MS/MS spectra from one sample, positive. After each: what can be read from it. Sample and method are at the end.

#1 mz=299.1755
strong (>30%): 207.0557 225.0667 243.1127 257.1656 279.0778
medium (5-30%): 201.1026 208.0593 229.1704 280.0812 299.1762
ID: Mass differences fit C2H2O to 257.1656, C4H8 to 243.1127. RT 910 s.

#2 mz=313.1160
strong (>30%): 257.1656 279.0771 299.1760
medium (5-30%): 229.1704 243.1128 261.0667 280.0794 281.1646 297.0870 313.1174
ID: Unknown. RT 911 s.

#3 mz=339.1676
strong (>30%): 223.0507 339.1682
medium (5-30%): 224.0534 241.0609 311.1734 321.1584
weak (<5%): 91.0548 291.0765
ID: Tentative composition C18H24N2NaO3+. Much of the strong signal is not assigned to this ion. RT 911 s.

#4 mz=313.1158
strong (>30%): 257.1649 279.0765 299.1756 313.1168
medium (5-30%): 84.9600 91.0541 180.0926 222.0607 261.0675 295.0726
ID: Low-mass fragments fit 91.0541 C7H7+. Commonly read as 91.0541 (benzyl or tropylium), though other structures fit. RT 914 s.

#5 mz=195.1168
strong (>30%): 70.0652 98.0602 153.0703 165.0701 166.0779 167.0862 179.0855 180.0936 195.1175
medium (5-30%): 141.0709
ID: Mass differences fit C2H4 to 167.0862, C3H6 to 153.0703. RT 914 s.

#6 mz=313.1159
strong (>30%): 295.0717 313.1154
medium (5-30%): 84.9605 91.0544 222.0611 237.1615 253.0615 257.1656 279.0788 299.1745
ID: Low-mass fragments fit 91.0544 C7H7+. Commonly read as 91.0544 (benzyl or tropylium), though other structures fit. RT 916 s.

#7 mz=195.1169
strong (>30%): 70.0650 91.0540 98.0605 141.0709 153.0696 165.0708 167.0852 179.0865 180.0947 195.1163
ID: Mass differences fit C2H4 to 167.0852, C3H6 to 153.0696. Low-mass fragments fit 165.0708 C13H9+, 91.0540 C7H7+. Commonly read as 91.0540 (benzyl or tropylium), though other structures fit. RT 916 s.

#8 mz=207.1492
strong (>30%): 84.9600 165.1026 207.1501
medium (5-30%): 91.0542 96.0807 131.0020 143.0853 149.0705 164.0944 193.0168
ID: Likely formula C12H18N2O ([M+H]+, ion C12H19N2O+). RT 917 s.

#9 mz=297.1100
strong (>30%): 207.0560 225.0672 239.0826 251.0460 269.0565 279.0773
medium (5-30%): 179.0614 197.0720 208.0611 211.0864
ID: Likely metal adduct ion. RT 919 s.

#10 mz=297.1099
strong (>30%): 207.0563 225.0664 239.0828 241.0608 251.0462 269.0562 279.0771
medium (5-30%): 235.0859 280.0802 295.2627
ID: Likely metal adduct ion. RT 923 s.

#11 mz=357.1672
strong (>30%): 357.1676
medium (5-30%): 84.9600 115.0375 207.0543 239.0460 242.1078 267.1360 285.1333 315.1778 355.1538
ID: No annotation. RT 926 s.

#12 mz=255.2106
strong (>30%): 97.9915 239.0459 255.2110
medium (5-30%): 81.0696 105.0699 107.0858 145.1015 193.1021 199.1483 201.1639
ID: Tentative composition C19H27+. This scan alone may not settle the call. RT 930 s.

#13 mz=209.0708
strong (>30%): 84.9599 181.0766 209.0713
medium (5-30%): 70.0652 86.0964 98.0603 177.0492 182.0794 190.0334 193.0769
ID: Likely formula C13H8N2O ([M+H]+, ion C13H9N2O+). RT 933 s.

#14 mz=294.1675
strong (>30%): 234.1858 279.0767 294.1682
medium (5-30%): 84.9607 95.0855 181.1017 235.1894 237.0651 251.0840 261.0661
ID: Low-mass fragments fit 95.0855 C7H11+. RT 935 s.

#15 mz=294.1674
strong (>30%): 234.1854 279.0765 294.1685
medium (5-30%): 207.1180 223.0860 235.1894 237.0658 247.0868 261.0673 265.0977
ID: Unknown. RT 936 s.

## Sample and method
Species: Pseudomonas aurantiaca
Mass spectrometer: maXis
Preparation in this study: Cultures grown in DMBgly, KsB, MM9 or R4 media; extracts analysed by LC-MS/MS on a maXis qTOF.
Strain: PB-St2
Medium: KsB
Project: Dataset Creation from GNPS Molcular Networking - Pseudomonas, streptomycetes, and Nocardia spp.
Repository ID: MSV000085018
